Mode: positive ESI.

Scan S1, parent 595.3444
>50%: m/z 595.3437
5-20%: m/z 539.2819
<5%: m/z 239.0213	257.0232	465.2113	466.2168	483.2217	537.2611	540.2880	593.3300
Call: Tentative composition C31H48N4NaO6+. (p = 0.58). Retention 550 s.
Annotated peaks: 483.2217 C23H32N4NaO6+; 539.2819 C27H40N4NaO6+ (C4H8 lost); 595.3437 C31H48N4NaO6+ (precursor)

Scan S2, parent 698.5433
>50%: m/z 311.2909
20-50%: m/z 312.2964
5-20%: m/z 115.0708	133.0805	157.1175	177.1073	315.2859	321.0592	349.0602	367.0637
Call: Tentative composition C36H76NO11+. A better scan would help confirm this. Some main peaks are unassigned, so the spectrum may be mixed. Retention 563 s.

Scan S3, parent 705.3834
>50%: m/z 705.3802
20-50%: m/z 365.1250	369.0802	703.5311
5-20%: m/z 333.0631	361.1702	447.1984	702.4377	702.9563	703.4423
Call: Tentative composition C36H58NaO12+. A better scan would help confirm this. Retention 566 s.

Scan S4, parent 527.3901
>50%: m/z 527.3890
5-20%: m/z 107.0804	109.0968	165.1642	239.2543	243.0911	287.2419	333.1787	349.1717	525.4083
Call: Ion formula C28H56NaO7+; adduct and structure open. Another ion of the same compound would help confirm this. Retention 573 s.

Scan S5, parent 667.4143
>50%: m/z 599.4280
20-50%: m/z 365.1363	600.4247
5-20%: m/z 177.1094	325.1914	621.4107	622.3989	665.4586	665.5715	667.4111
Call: Tentative composition C38H60NaO8+. A better scan would help confirm this. (p = 0.74). Retention 588 s.
Annotated peaks: 621.4107 C37H58NaO6+ (CH2O2 lost); 667.4111 C38H60NaO8+ (precursor)

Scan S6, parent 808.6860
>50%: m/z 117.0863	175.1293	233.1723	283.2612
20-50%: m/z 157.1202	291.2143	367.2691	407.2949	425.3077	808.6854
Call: Tentative composition C45H94NO10+. A better scan would help confirm this. Some main peaks are unassigned, so the spectrum may be mixed. Retention 594 s.

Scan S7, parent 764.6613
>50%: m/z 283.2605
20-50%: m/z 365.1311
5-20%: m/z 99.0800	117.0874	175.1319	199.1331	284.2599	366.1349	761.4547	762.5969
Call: Tentative composition C43H90NO9+. A better scan would help confirm this. Retention 594 s.

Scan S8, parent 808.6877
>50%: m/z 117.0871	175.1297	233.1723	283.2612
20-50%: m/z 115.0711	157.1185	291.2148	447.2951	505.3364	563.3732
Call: Tentative composition C45H94NO10+. A better scan would help confirm this. Some main peaks are unassigned, so the spectrum may be mixed. Retention 596 s.

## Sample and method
Organism: Homo sapiens
Mass spectrometer: maXis
Study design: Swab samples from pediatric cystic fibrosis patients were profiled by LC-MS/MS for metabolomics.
Clinical group: pediatric cystic fibrosis
Method: maXis LC-MS/MS
Project: Pediatric CF samples
